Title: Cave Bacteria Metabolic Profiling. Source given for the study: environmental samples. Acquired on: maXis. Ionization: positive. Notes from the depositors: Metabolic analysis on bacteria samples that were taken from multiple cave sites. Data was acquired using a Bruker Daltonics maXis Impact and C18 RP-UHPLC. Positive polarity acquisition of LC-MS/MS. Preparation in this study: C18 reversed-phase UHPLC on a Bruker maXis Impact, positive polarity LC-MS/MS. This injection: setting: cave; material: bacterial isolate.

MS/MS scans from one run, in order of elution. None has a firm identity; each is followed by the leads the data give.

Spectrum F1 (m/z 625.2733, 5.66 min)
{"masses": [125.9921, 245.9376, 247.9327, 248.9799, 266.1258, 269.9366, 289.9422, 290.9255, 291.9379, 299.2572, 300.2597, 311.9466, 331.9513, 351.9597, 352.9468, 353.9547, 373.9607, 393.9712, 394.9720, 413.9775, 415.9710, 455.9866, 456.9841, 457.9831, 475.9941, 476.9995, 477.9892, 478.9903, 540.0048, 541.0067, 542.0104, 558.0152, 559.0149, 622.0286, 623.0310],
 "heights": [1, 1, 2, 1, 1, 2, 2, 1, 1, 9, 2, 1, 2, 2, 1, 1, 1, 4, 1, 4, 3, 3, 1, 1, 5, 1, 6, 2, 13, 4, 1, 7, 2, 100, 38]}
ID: Best ion formula, uncertain: C24H51O14P2+. This scan alone may not settle the call. Some main peaks are unassigned, so the spectrum may be mixed.

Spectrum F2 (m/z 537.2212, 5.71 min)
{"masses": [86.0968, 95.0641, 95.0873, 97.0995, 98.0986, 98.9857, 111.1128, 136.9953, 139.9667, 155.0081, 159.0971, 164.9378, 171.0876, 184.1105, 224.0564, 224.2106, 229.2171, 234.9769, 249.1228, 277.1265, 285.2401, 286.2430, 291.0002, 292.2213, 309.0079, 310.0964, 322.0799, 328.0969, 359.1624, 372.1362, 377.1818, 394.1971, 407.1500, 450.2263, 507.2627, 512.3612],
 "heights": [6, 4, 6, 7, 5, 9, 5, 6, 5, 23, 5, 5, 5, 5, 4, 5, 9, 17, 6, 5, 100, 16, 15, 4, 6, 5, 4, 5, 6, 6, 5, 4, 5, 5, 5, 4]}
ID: Low-mass fragments fit 97.0995 C7H13+, 95.0873 C7H11+, 86.0968 C5H12N+.

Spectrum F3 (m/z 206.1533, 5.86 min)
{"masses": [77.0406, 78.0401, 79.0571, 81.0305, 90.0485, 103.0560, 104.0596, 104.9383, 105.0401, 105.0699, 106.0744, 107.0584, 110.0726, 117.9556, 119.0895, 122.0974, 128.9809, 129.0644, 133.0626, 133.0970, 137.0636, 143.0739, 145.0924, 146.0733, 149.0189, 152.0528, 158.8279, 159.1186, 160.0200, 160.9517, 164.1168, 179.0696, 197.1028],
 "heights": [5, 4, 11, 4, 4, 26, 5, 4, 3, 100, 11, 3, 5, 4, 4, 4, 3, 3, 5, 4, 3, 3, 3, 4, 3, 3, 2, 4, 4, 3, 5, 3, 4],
 "ann": ["", "", "", "", "", "C8H7+", "", "", "", "C8H9+", "", "", "", "", "", "", "", "", "", "", "", "", "", "", "", "", "", "", "", "", "", "", ""]}
ID: Composition C13H20NO+; not identified further. This scan alone may not settle the call.

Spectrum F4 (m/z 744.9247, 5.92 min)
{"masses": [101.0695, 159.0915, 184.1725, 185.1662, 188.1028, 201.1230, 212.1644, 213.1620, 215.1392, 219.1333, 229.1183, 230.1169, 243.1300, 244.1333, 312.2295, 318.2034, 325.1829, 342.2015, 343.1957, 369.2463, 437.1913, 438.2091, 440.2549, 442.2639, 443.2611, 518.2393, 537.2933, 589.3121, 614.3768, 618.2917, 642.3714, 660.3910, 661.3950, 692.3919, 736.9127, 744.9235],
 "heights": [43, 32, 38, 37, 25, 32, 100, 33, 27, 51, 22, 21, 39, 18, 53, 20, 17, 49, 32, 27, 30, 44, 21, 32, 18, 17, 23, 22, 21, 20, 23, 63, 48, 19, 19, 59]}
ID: Low-mass fragments fit 101.0695 C4H9N2O+.

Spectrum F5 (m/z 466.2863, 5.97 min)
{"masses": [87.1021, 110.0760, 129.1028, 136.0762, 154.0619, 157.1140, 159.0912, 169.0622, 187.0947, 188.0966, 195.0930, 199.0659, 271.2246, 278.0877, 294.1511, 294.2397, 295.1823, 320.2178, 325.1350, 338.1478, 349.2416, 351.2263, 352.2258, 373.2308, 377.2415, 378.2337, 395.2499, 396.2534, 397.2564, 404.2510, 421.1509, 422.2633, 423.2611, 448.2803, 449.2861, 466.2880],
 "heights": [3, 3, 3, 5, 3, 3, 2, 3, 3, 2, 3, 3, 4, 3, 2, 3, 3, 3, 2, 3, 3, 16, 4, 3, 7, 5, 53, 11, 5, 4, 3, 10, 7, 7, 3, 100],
 "ann": ["", "", "C6H13N2O+", "C8H10NO+", "", "", "", "", "", "", "C13H11N2+", "", "C16H31O3+", "", "", "", "C19H23N2O+", "", "C13H22N2NaO6+", "", "C21H33O4+", "", "", "", "", "C18H33N3NaO4+", "", "", "", "", "", "", "", "C22H39N3NaO5+", "", "C22H41N3NaO6+ (precursor)"]}
ID: Likely formula C22H41N3O6 ([M+Na]+, ion C22H41N3NaO6+). This scan alone may not settle the call.

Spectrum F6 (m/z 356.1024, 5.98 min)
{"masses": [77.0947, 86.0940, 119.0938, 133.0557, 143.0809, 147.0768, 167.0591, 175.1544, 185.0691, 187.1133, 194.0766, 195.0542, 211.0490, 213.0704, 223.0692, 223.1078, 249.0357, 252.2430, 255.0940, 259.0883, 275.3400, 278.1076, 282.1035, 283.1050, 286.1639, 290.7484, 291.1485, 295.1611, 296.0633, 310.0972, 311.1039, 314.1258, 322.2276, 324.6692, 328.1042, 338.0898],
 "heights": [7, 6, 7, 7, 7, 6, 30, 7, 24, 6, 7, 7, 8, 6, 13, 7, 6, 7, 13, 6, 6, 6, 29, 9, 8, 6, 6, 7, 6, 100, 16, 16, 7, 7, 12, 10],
 "ann": ["", "", "", "", "", "", "C11H7N2+", "", "C11H9N2O+", "", "", "C12H7N2O+", "C12H7N2O2+", "C17H9+", "", "", "", "", "C18H11N2+", "C17H11N2O+", "", "", "C19H12N3+", "", "", "", "", "", "", "C20H12N3O+", "", "", "", "", "", "C21H12N3O2+"]}
ID: Likely formula C21H13N3O3 ([M+H]+, ion C21H14N3O3+). This scan alone may not settle the call.
Chance of each structure for C21H13N3O3 [M+H]+: Pityriacitrin B, O=C(O)c1cc2c([nH]c3ccccc32)c(C(=O)c2c[nH]c3ccccc23)n1: 0.38 | O=C(O)c1cc2c([nH]c3ccccc32)c(=O)c(-c2c[nH]c3ccccc23)n1: 0.09 | none of these: 0.53

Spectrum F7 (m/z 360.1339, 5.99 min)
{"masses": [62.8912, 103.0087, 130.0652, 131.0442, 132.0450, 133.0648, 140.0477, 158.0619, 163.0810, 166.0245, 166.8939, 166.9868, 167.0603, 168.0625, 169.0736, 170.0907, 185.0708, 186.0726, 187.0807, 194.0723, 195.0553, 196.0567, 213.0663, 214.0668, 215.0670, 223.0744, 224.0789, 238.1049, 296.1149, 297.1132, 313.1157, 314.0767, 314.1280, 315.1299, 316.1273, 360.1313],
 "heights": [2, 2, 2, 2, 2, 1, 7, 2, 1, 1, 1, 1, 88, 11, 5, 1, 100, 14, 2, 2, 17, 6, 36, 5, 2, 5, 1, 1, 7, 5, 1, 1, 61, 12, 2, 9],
 "ann": ["", "", "", "", "", "", "", "", "", "", "", "", "C11H7N2+ from *c1nccc2c1[nH]c1ccccc12", "", "", "", "C11H9N2O+", "", "", "", "C12H7N2O+ from *C(=O)c1nccc2c1[nH]c1ccccc12", "", "C12H9N2O2+", "", "", "C15H11O2+", "", "", "", "", "", "", "C20H16N3O+", "", "", "C21H18N3O3+ (precursor)"]}
ID: Likely O=C(NC(Cc1ccccc1)C(=O)O)c1nccc2c1[nH]c1ccccc12 (C21H17N3O3, [M+H]+).
Chance of each structure for C21H17N3O3 [M+H]+: O=C(NC(Cc1ccccc1)C(=O)O)c1nccc2c1[nH]c1ccccc12: 0.73 | O=C(NC(Cc1ccccc1)C(=O)O)c1cc2c(cn1)[nH]c1ccccc12: 0.06 | none of these: 0.21

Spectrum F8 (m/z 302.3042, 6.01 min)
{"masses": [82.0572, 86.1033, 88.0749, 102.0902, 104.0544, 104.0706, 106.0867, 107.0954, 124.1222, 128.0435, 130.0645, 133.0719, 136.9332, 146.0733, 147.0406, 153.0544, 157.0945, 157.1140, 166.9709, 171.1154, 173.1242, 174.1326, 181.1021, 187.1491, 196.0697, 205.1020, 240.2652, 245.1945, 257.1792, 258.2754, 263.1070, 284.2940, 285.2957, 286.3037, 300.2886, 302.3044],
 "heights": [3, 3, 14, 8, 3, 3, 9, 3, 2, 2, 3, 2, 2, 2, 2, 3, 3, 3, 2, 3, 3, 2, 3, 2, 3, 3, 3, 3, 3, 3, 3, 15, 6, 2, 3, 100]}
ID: Best ion formula, uncertain: C18H40NO2+.

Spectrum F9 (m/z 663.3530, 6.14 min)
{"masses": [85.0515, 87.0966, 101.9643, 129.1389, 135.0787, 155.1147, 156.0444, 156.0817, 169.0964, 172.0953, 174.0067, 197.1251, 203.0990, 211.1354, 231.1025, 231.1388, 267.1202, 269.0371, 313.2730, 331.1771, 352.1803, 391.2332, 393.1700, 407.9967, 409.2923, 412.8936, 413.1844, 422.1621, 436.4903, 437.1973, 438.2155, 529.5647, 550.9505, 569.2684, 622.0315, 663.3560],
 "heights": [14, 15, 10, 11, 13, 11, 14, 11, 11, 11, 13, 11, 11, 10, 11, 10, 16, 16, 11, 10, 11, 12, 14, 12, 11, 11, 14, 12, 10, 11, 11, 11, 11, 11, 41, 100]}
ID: Best ion formula, uncertain: C30H56NaO14+. Another ion of the same compound would help confirm this.

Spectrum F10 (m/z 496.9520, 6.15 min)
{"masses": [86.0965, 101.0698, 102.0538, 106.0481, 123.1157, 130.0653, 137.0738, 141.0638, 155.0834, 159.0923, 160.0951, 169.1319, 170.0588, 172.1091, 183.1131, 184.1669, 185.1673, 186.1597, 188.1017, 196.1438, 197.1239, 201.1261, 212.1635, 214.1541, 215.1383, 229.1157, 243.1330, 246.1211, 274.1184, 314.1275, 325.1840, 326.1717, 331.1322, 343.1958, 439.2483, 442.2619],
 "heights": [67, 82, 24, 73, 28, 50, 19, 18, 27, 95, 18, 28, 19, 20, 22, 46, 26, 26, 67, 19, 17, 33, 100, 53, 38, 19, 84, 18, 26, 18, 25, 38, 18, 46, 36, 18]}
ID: Low-mass fragments fit 106.0481 C3H8NO3+, 102.0538 C4H8NO2+, 101.0698 C4H9N2O+, 86.0965 C5H12N+. Possible markers: 86.0965 (leucine or isoleucine immonium).

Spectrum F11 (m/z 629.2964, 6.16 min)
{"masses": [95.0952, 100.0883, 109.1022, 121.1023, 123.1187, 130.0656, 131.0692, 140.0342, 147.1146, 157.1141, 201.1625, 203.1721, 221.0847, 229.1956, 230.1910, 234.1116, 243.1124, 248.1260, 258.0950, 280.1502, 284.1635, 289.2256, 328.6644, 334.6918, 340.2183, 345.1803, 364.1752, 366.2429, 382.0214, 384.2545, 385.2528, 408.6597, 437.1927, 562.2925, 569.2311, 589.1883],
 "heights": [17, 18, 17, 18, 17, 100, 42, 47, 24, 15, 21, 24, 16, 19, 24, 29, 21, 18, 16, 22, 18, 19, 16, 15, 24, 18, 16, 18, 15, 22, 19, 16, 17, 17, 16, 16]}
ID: Low-mass fragments fit 123.1187 C9H15+, 121.1023 C9H13+, 109.1022 C8H13+.

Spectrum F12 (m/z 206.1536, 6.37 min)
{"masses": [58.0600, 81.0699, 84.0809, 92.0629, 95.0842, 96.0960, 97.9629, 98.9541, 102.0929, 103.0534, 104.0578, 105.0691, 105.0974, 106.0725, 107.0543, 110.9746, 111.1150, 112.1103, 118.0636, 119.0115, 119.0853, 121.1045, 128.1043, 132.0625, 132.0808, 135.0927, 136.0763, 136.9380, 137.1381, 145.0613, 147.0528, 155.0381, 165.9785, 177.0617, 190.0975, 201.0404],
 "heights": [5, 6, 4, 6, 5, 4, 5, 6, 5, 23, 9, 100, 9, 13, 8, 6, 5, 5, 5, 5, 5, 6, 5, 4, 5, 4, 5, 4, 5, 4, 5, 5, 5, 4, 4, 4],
 "ann": ["", "C6H9+", "C5H10N+", "", "C7H11+", "", "", "", "C5H12NO+", "C8H7+", "", "C8H9+", "", "", "", "", "", "C7H14N+", "C8H8N+", "", "C9H11+", "", "", "", "C9H10N+", "", "C8H10NO+", "", "", "", "", "", "", "", "", ""]}
ID: Best ion formula, uncertain: C13H20NO+.

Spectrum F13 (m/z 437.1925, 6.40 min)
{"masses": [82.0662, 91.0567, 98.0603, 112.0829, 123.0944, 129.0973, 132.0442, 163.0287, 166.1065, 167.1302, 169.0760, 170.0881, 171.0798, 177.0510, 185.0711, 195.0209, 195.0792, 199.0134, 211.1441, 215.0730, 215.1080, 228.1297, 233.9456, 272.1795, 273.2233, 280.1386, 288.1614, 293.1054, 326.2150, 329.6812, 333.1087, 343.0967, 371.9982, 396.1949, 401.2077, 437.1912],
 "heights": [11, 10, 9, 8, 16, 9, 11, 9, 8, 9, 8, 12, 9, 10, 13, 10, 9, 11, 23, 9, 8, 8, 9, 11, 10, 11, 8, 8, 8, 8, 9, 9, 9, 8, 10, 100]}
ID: Best ion formula, uncertain: C24H30NaO6+. Another ion of the same compound would help confirm this.

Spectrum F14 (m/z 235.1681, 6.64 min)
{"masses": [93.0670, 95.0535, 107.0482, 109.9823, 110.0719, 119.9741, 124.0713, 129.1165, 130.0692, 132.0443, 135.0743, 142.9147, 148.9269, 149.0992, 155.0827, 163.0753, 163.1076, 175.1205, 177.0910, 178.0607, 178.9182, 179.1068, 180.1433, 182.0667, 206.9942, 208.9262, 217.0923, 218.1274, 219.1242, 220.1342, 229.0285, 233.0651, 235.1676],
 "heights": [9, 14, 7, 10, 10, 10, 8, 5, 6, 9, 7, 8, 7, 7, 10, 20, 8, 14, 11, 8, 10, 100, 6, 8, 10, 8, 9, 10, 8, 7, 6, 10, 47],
 "ann": ["", "", "C7H7O+", "", "", "", "", "", "", "", "", "", "", "", "", "C10H11O2+", "", "", "C11H13O2+", "", "", "C11H15O2+", "", "", "", "", "", "", "", "", "", "", "C15H23O2+ (precursor)"]}
ID: Best ion formula, uncertain: C15H23O2+.

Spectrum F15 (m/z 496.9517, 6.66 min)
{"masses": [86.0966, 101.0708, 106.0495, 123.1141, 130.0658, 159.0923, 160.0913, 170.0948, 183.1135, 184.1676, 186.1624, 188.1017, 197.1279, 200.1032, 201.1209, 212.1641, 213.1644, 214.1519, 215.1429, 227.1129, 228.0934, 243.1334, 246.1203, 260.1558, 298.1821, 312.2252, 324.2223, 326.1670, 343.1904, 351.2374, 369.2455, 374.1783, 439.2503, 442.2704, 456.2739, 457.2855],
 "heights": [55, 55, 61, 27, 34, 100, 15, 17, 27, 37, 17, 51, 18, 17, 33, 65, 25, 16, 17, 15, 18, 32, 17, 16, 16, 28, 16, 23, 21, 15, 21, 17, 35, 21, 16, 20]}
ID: Low-mass fragments fit 106.0495 C3H8NO3+, 101.0708 C4H9N2O+, 86.0966 C5H12N+. Possible markers: 86.0966 (leucine or isoleucine immonium).
